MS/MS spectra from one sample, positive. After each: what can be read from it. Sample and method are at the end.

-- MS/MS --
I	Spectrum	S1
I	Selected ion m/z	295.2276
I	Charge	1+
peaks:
172.8612 / 100
95.0487 / 85 [C6H7O+]
81.0697 / 84 [C6H9+]
81.0341 / 79 [C5H5O+]
93.0697 / 64 [C7H9+]
69.0704 / 63 [C5H9+]
67.0542 / 57 [C5H7+]
151.1107 / 57 [C10H15O+ (loss of C8H16O2)]
202.8712 / 49
201.8630 / 40
83.0491 / 40 [C5H7O+]
55.0549 / 34 [C4H7+]
165.1255 / 31
97.1011 / 29 [C7H13+ (loss of C11H18O3)]
133.0996 / 25 [C10H13+ (loss of C8H18O3)]
91.0541 / 25 [C7H7+]
79.0541 / 25 [C6H7+]
249.2217 / 24 [C17H29O+ (loss of CH2O2)]
Call: Ion C18H31O3+, likely [M+H]+ of C18H30O3; structure open.

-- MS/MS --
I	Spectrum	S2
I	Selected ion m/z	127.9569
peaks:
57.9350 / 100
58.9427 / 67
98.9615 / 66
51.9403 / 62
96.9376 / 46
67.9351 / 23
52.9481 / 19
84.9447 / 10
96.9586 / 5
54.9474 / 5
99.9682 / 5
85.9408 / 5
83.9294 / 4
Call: Likely inorganic or metal-containing ion.

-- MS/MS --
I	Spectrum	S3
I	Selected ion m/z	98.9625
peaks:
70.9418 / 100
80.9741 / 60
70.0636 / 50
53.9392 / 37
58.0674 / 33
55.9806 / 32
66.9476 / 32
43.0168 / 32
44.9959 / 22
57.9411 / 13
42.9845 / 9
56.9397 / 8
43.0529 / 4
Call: Likely inorganic or metal-containing ion.

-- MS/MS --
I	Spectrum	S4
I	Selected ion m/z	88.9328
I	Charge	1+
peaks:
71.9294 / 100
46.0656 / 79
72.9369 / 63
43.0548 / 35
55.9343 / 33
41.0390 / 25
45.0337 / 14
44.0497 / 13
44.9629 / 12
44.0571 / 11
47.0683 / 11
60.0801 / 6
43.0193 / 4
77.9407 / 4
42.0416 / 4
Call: Reads as iron adduct ion (FeHO2+).

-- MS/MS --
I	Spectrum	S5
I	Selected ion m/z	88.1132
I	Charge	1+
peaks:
46.0658 / 100 [C2H8N+ (loss of C3H6)]
41.0390 / 32 [C3H5+ (loss of C2H9N)]
43.0547 / 31 [C3H7+ (loss of C2H7N)]
88.1119 / 11 [precursor]
44.0498 / 6 [C2H6N+ (loss of C3H8)]
55.9571 / 5
55.9344 / 4
Call: Ion C5H14N+, likely [M+H]+ of C5H13N; structure open.
Candidates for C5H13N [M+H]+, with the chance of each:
  N-ethylpropan-1-amine, CCCNCC (0.16)
  N,N-dimethylpropan-1-amine, CCCN(C)C (0.08)
  N-ethylpropan-2-amine, CCNC(C)C (0.04)
  methanidyl-methyl-propan-2-ylazanium, [CH2-][NH+](C)C(C)C (0.03)
  none of these (0.69)

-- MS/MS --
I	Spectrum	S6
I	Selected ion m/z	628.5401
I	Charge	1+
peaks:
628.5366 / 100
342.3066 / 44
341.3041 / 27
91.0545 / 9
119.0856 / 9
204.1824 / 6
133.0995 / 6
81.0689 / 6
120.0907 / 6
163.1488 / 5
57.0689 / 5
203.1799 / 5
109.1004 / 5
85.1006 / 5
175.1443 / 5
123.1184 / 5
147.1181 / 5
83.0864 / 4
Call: Fragments with one fitting formula: 163.1488 C12H19+, 119.0856 C9H11+, 91.0545 C7H7+, 85.1006 C6H13+, 83.0864 C6H11+, 57.0689 C4H9+. Commonly read as 91.0545 (benzyl or tropylium), though other structures fit. Formula: undetermined. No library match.

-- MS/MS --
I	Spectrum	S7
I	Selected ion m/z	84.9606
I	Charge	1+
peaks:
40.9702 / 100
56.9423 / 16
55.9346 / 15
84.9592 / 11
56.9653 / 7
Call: Likely inorganic or metal-containing ion.

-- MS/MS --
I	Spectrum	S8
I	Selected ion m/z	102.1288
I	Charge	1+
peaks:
58.0655 / 100 [C3H8N+ (loss of C3H8)]
74.0965 / 43 [C4H12N+ (loss of C2H4)]
46.0651 / 37 [C2H8N+ (loss of C4H8)]
102.1275 / 36 [precursor]
72.0806 / 15 [C4H10N+ (loss of C2H6)]
44.0498 / 13 [C2H6N+ (loss of C4H10)]
41.0389 / 12 [C3H5+ (loss of C3H11N)]
67.9347 / 8
72.9364 / 7
73.9369 / 5
57.0696 / 5 [C4H9+ (loss of C2H7N)]
56.9347 / 5
Call: [M+H]+ of C6H15N, probably Triethylamine, CCN(CC)CC. Likely class: Organonitrogen compounds.
Candidates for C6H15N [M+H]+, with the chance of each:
  Triethylamine, CCN(CC)CC (0.80)
  none of these (0.20)

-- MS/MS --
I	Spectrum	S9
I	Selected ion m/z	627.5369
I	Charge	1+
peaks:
627.5333 / 100 [precursor]
341.3040 / 46 [C21H41O3+]
57.0703 / 10 [C4H9+]
203.1791 / 8 [C15H23+]
91.0542 / 7 [C7H7+]
97.1000 / 7 [C7H13+]
81.0693 / 6 [C6H9+]
79.0549 / 5 [C6H7+]
95.0857 / 5 [C7H11+]
342.3067 / 5
83.0847 / 5 [C6H11+]
133.1014 / 4 [C10H13+]
117.0680 / 4
269.2289 / 4
109.1002 / 4 [C8H13+]
67.0544 / 3 [C5H7+]
105.0692 / 3 [C8H9+]
71.0856 / 3 [C5H11+]
Call: Best ion formula, uncertain: C41H71O4+.

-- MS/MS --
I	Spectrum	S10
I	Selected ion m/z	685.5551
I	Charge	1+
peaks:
685.5508 / 100 [precursor]
317.2075 / 19 [C18H30NaO3+]
95.0878 / 1
Call: Ion C45H74NaO3+, likely [M+Na]+ of C45H74O3; structure open.

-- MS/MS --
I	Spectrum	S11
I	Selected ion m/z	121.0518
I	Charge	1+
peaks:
121.0508 / 100 [precursor]
94.0401 / 65 [C4H4N3+ (loss of HCN)]
67.0292 / 18 [C3H3N2+ (loss of C2H2N2)]
52.0186 / 6 [C3H2N+ (loss of C2H3N3)]
43.0296 / 3
Call: [M+H]+ of C5H4N4, probably Purine, c1ncc2nc[nH]c2n1.
Candidates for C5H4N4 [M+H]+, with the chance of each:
  Purine, c1ncc2nc[nH]c2n1 (0.86)
  none of these (0.14)

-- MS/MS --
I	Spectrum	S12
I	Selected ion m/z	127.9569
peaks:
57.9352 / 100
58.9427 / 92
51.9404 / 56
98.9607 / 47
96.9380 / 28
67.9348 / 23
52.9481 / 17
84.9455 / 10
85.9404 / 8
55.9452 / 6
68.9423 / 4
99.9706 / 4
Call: Likely inorganic or metal-containing ion.

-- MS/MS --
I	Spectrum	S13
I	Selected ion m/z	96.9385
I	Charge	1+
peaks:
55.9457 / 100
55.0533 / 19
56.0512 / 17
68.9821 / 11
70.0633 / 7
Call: Likely inorganic or metal-containing ion.

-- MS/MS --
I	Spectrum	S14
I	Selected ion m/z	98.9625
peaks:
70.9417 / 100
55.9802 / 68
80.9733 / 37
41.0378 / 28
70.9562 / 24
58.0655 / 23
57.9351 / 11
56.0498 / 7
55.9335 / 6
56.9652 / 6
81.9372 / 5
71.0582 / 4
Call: Likely inorganic or metal-containing ion. This scan alone may not settle the call.

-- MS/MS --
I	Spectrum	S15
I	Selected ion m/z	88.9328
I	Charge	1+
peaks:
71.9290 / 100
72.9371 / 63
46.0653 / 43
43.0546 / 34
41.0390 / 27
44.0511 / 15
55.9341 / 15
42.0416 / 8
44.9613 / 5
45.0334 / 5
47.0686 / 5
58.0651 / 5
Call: Reads as iron adduct ion (FeHO2+).

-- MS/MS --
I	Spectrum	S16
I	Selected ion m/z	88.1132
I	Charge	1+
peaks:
46.0655 / 100 [C2H8N+ (loss of C3H6)]
41.0389 / 54 [C3H5+ (loss of C2H9N)]
43.0545 / 53 [C3H7+ (loss of C2H7N)]
88.1122 / 14 [precursor]
44.0496 / 9 [C2H6N+ (loss of C3H8)]
60.0808 / 7 [C3H10N+ (loss of C2H4)]
55.9342 / 7
Call: Ion C5H14N+, likely [M+H]+ of C5H13N; structure open. Likely class: Organonitrogen compounds.
Candidates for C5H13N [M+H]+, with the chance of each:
  N-ethylpropan-1-amine, CCCNCC (0.16)
  N,N-dimethylpropan-1-amine, CCCN(C)C (0.08)
  N-ethylpropan-2-amine, CCNC(C)C (0.04)
  methanidyl-methyl-propan-2-ylazanium, [CH2-][NH+](C)C(C)C (0.03)
  none of these (0.69)

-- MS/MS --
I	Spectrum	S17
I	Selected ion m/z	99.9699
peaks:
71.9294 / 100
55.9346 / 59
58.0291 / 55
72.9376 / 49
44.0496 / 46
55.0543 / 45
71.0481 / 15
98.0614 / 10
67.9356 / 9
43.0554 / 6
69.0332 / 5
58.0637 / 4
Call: Formula: undetermined. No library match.

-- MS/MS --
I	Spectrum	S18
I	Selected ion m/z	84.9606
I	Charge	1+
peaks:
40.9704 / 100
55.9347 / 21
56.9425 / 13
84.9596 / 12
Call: Likely inorganic or metal-containing ion.

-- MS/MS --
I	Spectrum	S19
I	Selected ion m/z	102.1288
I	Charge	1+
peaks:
58.0655 / 100 [C3H8N+ (loss of C3H8)]
74.0963 / 51 [C4H12N+ (loss of C2H4)]
102.1275 / 39 [precursor]
46.0657 / 37 [C2H8N+ (loss of C4H8)]
44.0503 / 11 [C2H6N+ (loss of C4H10)]
72.0818 / 10 [C4H10N+ (loss of C2H6)]
72.9364 / 7
73.9362 / 4
Call: [M+H]+ of C6H15N, probably Triethylamine, CCN(CC)CC.
Candidates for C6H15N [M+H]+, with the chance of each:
  Triethylamine, CCN(CC)CC (0.80)
  none of these (0.20)

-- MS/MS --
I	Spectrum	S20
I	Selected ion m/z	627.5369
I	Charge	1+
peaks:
627.5327 / 100 [precursor]
341.3044 / 54 [C21H41O3+]
203.1788 / 18 [C15H23+]
57.0708 / 11 [C4H9+]
342.3100 / 9
95.0853 / 8 [C7H11+]
81.0696 / 7 [C6H9+]
267.2666 / 6 [C18H35O+]
121.1014 / 6 [C9H13+]
109.1010 / 6 [C8H13+]
91.0546 / 5 [C7H7+]
93.0693 / 5 [C7H9+]
111.1175 / 4 [C8H15+]
119.0845 / 4 [C9H11+]
117.0680 / 4
135.1186 / 4
69.0702 / 4 [C5H9+]
71.0852 / 4 [C5H11+]
Call: Best ion formula, uncertain: C41H71O4+.

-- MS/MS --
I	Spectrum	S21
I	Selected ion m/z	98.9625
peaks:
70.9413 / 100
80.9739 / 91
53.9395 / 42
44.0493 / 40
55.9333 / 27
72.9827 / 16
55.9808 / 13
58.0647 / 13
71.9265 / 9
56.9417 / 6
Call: Likely inorganic or metal-containing ion.

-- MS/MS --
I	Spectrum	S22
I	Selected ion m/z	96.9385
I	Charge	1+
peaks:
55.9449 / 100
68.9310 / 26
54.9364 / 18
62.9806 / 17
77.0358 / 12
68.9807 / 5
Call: Likely inorganic or metal-containing ion.

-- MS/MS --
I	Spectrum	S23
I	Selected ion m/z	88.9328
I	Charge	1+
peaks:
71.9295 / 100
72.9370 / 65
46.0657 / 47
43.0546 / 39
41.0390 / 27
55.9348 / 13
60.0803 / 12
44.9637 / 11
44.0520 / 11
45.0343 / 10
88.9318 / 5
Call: Reads as iron adduct ion (FeHO2+).

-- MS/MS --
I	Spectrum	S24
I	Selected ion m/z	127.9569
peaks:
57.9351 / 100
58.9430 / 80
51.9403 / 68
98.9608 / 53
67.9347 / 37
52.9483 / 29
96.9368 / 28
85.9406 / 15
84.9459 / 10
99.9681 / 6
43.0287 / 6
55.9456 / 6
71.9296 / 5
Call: Likely inorganic or metal-containing ion.

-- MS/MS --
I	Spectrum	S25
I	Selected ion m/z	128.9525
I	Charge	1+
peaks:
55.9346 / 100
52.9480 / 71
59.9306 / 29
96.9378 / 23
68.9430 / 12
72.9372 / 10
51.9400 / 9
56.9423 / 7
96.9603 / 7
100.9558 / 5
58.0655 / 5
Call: Likely inorganic or metal-containing ion.

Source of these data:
Source: Homo sapiens
Instrument: 6545 Q-TOF LC/MS
Run details: dose: 25 uL injection
Title: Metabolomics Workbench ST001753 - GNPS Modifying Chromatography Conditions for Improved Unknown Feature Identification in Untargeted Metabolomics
Tags: GNPS
